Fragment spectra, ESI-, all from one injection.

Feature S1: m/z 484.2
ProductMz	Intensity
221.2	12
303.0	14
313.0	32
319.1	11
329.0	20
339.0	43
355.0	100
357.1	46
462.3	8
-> [M-H]- of C24H25ClFN5O3; best candidate, uncertain: Canertinib, C=CC(=O)Nc1cc2c(Nc3ccc(F)c(Cl)c3)ncnc2cc1OCCCN1CCOCC1. Class: Diazanaphthalenes. Estimated probability 0.65.
Ranked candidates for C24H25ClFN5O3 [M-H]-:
- Canertinib, C=CC(=O)Nc1cc2c(Nc3ccc(F)c(Cl)c3)ncnc2cc1OCCCN1CCOCC1: 0.65
- something else: 0.35

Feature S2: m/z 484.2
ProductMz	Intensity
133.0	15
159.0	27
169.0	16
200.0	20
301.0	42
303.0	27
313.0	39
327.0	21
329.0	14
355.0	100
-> Ion C24H24ClFN5O3-, likely [M-H]- of C24H25ClFN5O3; structure open. Class: Diazanaphthalenes. Estimated probability 0.97.
Ranked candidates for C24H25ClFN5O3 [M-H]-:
- Canertinib, C=CC(=O)Nc1cc2c(Nc3ccc(F)c(Cl)c3)ncnc2cc1OCCCN1CCOCC1: 0.14
- something else: 0.86

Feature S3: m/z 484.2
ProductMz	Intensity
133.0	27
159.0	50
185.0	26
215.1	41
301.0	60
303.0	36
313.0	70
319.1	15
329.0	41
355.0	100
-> Ion formula C24H24ClFN5O3-; adduct and structure open. Class: Diazanaphthalenes. Estimated probability 1.00.

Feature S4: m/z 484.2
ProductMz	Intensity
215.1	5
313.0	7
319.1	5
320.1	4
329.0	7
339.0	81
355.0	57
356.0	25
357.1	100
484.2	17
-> [M-H]- of C24H25ClFN5O3; best candidate, uncertain: Canertinib, C=CC(=O)Nc1cc2c(Nc3ccc(F)c(Cl)c3)ncnc2cc1OCCCN1CCOCC1. Class: Diazanaphthalenes. Estimated probability 0.66.
Ranked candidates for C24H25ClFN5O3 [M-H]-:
- Canertinib, C=CC(=O)Nc1cc2c(Nc3ccc(F)c(Cl)c3)ncnc2cc1OCCCN1CCOCC1: 0.66
- something else: 0.34

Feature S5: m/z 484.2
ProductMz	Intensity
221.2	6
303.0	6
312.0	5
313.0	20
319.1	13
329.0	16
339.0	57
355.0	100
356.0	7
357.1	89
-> [M-H]- of C24H25ClFN5O3; best candidate, uncertain: Canertinib, C=CC(=O)Nc1cc2c(Nc3ccc(F)c(Cl)c3)ncnc2cc1OCCCN1CCOCC1. Class: Diazanaphthalenes. Estimated probability 0.66.
Ranked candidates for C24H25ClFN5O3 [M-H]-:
- Canertinib, C=CC(=O)Nc1cc2c(Nc3ccc(F)c(Cl)c3)ncnc2cc1OCCCN1CCOCC1: 0.66
- something else: 0.34

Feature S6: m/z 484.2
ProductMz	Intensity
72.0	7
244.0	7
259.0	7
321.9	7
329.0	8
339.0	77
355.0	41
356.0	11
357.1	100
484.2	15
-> [M-H]- of C24H25ClFN5O3; best candidate, uncertain: Canertinib, C=CC(=O)Nc1cc2c(Nc3ccc(F)c(Cl)c3)ncnc2cc1OCCCN1CCOCC1. Class: Diazanaphthalenes. Estimated probability 0.65.
Ranked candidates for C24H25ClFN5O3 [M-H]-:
- Canertinib, C=CC(=O)Nc1cc2c(Nc3ccc(F)c(Cl)c3)ncnc2cc1OCCCN1CCOCC1: 0.65
- something else: 0.35

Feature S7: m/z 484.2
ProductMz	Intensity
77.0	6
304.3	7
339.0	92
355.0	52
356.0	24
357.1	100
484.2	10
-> [M-H]- of C24H25ClFN5O3; best candidate, uncertain: Canertinib, C=CC(=O)Nc1cc2c(Nc3ccc(F)c(Cl)c3)ncnc2cc1OCCCN1CCOCC1. Class: Diazanaphthalenes. Estimated probability 0.65.
Ranked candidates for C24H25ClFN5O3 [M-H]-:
- Canertinib, C=CC(=O)Nc1cc2c(Nc3ccc(F)c(Cl)c3)ncnc2cc1OCCCN1CCOCC1: 0.65
- something else: 0.35

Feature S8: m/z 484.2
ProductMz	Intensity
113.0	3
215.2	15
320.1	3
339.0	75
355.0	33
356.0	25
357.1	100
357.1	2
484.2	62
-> [M-H]- of C24H25ClFN5O3; best candidate, uncertain: Canertinib, C=CC(=O)Nc1cc2c(Nc3ccc(F)c(Cl)c3)ncnc2cc1OCCCN1CCOCC1. Class: Diazanaphthalenes. Estimated probability 0.64.
Ranked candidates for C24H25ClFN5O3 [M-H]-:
- Canertinib, C=CC(=O)Nc1cc2c(Nc3ccc(F)c(Cl)c3)ncnc2cc1OCCCN1CCOCC1: 0.64
- something else: 0.36

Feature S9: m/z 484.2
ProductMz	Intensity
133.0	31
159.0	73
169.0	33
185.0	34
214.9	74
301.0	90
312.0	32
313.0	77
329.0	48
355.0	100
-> Ion C24H24ClFN5O3-, likely [M-H]- of C24H25ClFN5O3; structure open. Class: Diazanaphthalenes. Estimated probability 0.98.
Ranked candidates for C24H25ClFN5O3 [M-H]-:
- Canertinib, C=CC(=O)Nc1cc2c(Nc3ccc(F)c(Cl)c3)ncnc2cc1OCCCN1CCOCC1: 0.14
- something else: 0.86

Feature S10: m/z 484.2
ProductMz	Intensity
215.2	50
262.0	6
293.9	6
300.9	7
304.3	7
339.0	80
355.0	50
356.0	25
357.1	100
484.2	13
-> [M-H]- of C24H25ClFN5O3; best candidate, uncertain: Canertinib, C=CC(=O)Nc1cc2c(Nc3ccc(F)c(Cl)c3)ncnc2cc1OCCCN1CCOCC1. Class: Diazanaphthalenes. Estimated probability 0.63.
Ranked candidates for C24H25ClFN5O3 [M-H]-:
- Canertinib, C=CC(=O)Nc1cc2c(Nc3ccc(F)c(Cl)c3)ncnc2cc1OCCCN1CCOCC1: 0.63
- something else: 0.37

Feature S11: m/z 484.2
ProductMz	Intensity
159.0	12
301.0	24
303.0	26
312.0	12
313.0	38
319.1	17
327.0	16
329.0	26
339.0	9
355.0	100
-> Ion C24H24ClFN5O3-, likely [M-H]- of C24H25ClFN5O3; structure open. Class: Diazanaphthalenes. Estimated probability 0.99.
Ranked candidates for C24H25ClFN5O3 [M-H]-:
- Canertinib, C=CC(=O)Nc1cc2c(Nc3ccc(F)c(Cl)c3)ncnc2cc1OCCCN1CCOCC1: 0.14
- something else: 0.86

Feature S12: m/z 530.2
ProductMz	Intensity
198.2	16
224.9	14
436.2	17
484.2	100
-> Tentative composition C25H28N3O8S-. Estimated probability 0.60.

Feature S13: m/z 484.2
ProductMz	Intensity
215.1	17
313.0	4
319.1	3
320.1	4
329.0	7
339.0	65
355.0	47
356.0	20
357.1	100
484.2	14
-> [M-H]- of C24H25ClFN5O3; best candidate, uncertain: Canertinib, C=CC(=O)Nc1cc2c(Nc3ccc(F)c(Cl)c3)ncnc2cc1OCCCN1CCOCC1. Class: Diazanaphthalenes. Estimated probability 0.65.
Ranked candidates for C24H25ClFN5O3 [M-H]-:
- Canertinib, C=CC(=O)Nc1cc2c(Nc3ccc(F)c(Cl)c3)ncnc2cc1OCCCN1CCOCC1: 0.65
- something else: 0.35

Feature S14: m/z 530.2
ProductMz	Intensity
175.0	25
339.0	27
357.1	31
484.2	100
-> Ion formula C25H26ClFN5O5-; adduct and structure open.

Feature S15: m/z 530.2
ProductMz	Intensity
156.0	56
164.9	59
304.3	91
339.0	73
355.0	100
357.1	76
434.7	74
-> Ion formula C25H26ClFN5O5-; adduct and structure open.

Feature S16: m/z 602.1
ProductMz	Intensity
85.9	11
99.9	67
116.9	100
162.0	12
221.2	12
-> Likely inorganic or metal-containing ion. Estimated probability 0.65.

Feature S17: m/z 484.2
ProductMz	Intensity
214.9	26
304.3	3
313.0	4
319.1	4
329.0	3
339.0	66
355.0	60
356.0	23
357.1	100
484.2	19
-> [M-H]- of C24H25ClFN5O3; best candidate, uncertain: Canertinib, C=CC(=O)Nc1cc2c(Nc3ccc(F)c(Cl)c3)ncnc2cc1OCCCN1CCOCC1. Class: Diazanaphthalenes. Estimated probability 0.65.
Ranked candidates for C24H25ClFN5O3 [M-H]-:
- Canertinib, C=CC(=O)Nc1cc2c(Nc3ccc(F)c(Cl)c3)ncnc2cc1OCCCN1CCOCC1: 0.65
- something else: 0.35

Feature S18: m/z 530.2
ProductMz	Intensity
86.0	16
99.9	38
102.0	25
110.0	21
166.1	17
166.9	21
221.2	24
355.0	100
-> Tentative composition C25H26ClFN5O5-. Estimated probability 0.56.

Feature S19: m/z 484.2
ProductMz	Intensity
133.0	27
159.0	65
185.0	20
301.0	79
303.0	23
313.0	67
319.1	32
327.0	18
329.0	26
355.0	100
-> Ion C24H24ClFN5O3-, likely [M-H]- of C24H25ClFN5O3; structure open. Class: Diazanaphthalenes. Estimated probability 0.98.
Ranked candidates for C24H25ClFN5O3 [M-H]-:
- Canertinib, C=CC(=O)Nc1cc2c(Nc3ccc(F)c(Cl)c3)ncnc2cc1OCCCN1CCOCC1: 0.14
- something else: 0.86

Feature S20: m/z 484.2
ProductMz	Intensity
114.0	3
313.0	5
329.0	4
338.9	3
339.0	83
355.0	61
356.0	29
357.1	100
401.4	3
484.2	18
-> [M-H]- of C24H25ClFN5O3; best candidate, uncertain: Canertinib, C=CC(=O)Nc1cc2c(Nc3ccc(F)c(Cl)c3)ncnc2cc1OCCCN1CCOCC1. Class: Diazanaphthalenes. Estimated probability 0.65.
Ranked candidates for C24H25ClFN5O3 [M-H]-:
- Canertinib, C=CC(=O)Nc1cc2c(Nc3ccc(F)c(Cl)c3)ncnc2cc1OCCCN1CCOCC1: 0.65
- something else: 0.35

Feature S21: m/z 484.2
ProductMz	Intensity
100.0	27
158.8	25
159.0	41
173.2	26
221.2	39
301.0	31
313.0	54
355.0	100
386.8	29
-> Ion formula C24H24ClFN5O3-; adduct and structure open.

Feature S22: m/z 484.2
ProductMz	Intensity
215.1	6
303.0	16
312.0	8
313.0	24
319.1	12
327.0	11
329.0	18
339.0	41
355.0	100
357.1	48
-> [M-H]- of C24H25ClFN5O3; best candidate, uncertain: Canertinib, C=CC(=O)Nc1cc2c(Nc3ccc(F)c(Cl)c3)ncnc2cc1OCCCN1CCOCC1. Class: Diazanaphthalenes. Estimated probability 0.64.
Ranked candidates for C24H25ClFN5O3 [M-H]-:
- Canertinib, C=CC(=O)Nc1cc2c(Nc3ccc(F)c(Cl)c3)ncnc2cc1OCCCN1CCOCC1: 0.64
- something else: 0.36

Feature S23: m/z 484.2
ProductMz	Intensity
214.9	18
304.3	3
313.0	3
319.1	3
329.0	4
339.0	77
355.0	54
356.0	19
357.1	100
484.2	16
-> [M-H]- of C24H25ClFN5O3; best candidate, uncertain: Canertinib, C=CC(=O)Nc1cc2c(Nc3ccc(F)c(Cl)c3)ncnc2cc1OCCCN1CCOCC1. Class: Diazanaphthalenes. Estimated probability 0.65.
Ranked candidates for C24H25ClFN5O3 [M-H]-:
- Canertinib, C=CC(=O)Nc1cc2c(Nc3ccc(F)c(Cl)c3)ncnc2cc1OCCCN1CCOCC1: 0.65
- something else: 0.35

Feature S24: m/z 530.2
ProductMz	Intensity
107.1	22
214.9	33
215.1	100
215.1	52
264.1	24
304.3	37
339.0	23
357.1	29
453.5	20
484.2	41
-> Tentative composition C25H26ClFN5O5-. Estimated probability 0.65.

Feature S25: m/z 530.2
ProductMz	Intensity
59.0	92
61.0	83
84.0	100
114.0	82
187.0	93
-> Ion formula C25H26ClFN5O5-; adduct and structure open. Class: Diazanaphthalenes. This scan alone may not settle the call. Estimated probability 0.97.

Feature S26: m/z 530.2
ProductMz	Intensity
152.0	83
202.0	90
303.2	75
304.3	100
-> Tentative composition C25H26ClFN5O5-.

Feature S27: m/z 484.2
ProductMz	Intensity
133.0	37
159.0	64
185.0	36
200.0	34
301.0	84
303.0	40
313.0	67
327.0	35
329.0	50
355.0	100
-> Ion C24H24ClFN5O3-, likely [M-H]- of C24H25ClFN5O3; structure open. Class: Diazanaphthalenes. Estimated probability 1.00.
Ranked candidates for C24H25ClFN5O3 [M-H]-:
- Canertinib, C=CC(=O)Nc1cc2c(Nc3ccc(F)c(Cl)c3)ncnc2cc1OCCCN1CCOCC1: 0.14
- something else: 0.86

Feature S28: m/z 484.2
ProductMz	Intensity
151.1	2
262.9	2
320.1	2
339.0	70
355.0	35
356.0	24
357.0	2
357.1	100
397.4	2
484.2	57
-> [M-H]- of C24H25ClFN5O3; best candidate, uncertain: Canertinib, C=CC(=O)Nc1cc2c(Nc3ccc(F)c(Cl)c3)ncnc2cc1OCCCN1CCOCC1. Class: Diazanaphthalenes. Estimated probability 0.65.
Ranked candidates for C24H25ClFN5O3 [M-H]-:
- Canertinib, C=CC(=O)Nc1cc2c(Nc3ccc(F)c(Cl)c3)ncnc2cc1OCCCN1CCOCC1: 0.65
- something else: 0.35

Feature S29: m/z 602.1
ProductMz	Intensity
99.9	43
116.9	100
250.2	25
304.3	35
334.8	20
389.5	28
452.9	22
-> Likely inorganic or metal-containing ion. Estimated probability 0.65.

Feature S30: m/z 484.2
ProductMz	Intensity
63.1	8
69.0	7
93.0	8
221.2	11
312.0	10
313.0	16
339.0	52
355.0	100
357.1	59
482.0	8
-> [M-H]- of C24H25ClFN5O3; best candidate, uncertain: Canertinib, C=CC(=O)Nc1cc2c(Nc3ccc(F)c(Cl)c3)ncnc2cc1OCCCN1CCOCC1.

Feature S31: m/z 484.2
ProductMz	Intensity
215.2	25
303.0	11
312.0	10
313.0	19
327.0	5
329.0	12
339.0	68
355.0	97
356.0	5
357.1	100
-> [M-H]- of C24H25ClFN5O3; best candidate, uncertain: Canertinib, C=CC(=O)Nc1cc2c(Nc3ccc(F)c(Cl)c3)ncnc2cc1OCCCN1CCOCC1. Class: Diazanaphthalenes. Estimated probability 0.65.
Ranked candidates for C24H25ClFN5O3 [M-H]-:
- Canertinib, C=CC(=O)Nc1cc2c(Nc3ccc(F)c(Cl)c3)ncnc2cc1OCCCN1CCOCC1: 0.65
- something else: 0.35

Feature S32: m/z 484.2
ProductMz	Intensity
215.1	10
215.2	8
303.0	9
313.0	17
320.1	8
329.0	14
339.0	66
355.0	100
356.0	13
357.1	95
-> [M-H]- of C24H25ClFN5O3; best candidate, uncertain: Canertinib, C=CC(=O)Nc1cc2c(Nc3ccc(F)c(Cl)c3)ncnc2cc1OCCCN1CCOCC1. Class: Diazanaphthalenes. Estimated probability 0.65.
Ranked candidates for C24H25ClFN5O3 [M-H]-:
- Canertinib, C=CC(=O)Nc1cc2c(Nc3ccc(F)c(Cl)c3)ncnc2cc1OCCCN1CCOCC1: 0.65
- something else: 0.35

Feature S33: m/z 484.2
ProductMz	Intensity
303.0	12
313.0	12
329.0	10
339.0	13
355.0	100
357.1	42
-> [M-H]- of C24H25ClFN5O3; best candidate, uncertain: Canertinib, C=CC(=O)Nc1cc2c(Nc3ccc(F)c(Cl)c3)ncnc2cc1OCCCN1CCOCC1. Class: Diazanaphthalenes. Estimated probability 0.65.
Ranked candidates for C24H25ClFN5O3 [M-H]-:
- Canertinib, C=CC(=O)Nc1cc2c(Nc3ccc(F)c(Cl)c3)ncnc2cc1OCCCN1CCOCC1: 0.65
- something else: 0.35
